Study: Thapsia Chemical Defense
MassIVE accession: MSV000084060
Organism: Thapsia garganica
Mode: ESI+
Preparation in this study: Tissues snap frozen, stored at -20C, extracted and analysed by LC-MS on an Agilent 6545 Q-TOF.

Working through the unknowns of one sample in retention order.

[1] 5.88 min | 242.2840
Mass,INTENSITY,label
41.038,36,C3H5+
43.054,100,C3H7+
43.079,5,
57.070,54,C4H9+
What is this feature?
Composition C16H36N+; not identified further. Class: Organonitrogen compounds.

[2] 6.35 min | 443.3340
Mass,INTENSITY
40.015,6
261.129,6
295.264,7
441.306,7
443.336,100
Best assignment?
Tentative composition C23H48NaO6+. A better scan would help confirm this.

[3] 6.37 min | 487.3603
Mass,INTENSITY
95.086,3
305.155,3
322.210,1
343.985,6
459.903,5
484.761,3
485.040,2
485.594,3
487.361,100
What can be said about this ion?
Tentative composition C25H52NaO7+. A better scan would help confirm this.

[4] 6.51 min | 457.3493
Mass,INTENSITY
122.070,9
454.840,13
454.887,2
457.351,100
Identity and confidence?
Tentative composition C24H50NaO6+. A better scan would help confirm this.

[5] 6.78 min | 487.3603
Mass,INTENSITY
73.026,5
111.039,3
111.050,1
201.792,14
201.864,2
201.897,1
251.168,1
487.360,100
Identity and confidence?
Tentative composition C25H52NaO7+. A better scan would help confirm this.

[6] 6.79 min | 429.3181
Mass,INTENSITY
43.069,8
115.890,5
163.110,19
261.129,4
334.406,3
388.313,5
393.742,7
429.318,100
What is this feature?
Tentative composition C22H46NaO6+. A better scan would help confirm this.

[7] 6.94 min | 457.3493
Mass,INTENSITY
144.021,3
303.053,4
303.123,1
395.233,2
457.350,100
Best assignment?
Tentative composition C24H50NaO6+. A better scan would help confirm this.

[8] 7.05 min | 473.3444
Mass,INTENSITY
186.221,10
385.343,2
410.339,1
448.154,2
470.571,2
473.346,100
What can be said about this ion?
Tentative composition C24H50NaO7+. A better scan would help confirm this.

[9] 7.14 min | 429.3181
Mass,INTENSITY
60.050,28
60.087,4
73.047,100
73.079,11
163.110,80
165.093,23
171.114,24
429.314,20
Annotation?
Tentative composition C22H46NaO6+. A better scan would help confirm this.

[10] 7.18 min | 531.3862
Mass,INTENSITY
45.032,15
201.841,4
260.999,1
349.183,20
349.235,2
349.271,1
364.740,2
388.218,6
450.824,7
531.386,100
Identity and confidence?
Tentative composition C27H56NaO8+. This ion alone may not settle the call.

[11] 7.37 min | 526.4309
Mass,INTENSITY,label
45.034,3,C2H5O+
87.042,4,
89.059,13,
177.111,14,
283.173,11,C12H27O7+
327.140,8,
327.200,56,C14H31O8+
327.652,4,
328.206,17,
329.848,7,
465.377,10,C25H53O7+
509.401,13,C27H57O8+
526.431,100,precursor
What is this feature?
Tentative composition C27H60NO8+.
Candidates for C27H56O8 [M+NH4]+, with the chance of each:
  CCCCCCCCCCCCCOCCOCCOCCOCCOCCOCCOCCO 0.14
  CCCCCCCCCCCC(C)OCCOCCOCCOCCOCCOCCOCCO (in silico) 0.04
  CC(C)CCCCCCCCCCOCCOCCOCCOCCOCCOCCOCCO 0.03
  not listed 0.79

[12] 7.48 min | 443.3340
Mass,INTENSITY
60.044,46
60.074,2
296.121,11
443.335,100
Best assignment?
Tentative composition C23H48NaO6+. A better scan would help confirm this.

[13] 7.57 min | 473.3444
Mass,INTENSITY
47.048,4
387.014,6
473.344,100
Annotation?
Tentative composition C24H50NaO7+. A better scan would help confirm this.

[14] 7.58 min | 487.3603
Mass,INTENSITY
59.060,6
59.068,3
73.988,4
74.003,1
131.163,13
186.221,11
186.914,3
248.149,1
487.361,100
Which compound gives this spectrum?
Tentative composition C25H52NaO7+. A better scan would help confirm this.

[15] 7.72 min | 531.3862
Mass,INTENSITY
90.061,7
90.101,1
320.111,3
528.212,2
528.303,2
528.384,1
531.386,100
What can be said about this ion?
Composition C27H56NaO8+; not identified further. This ion alone may not settle the call.
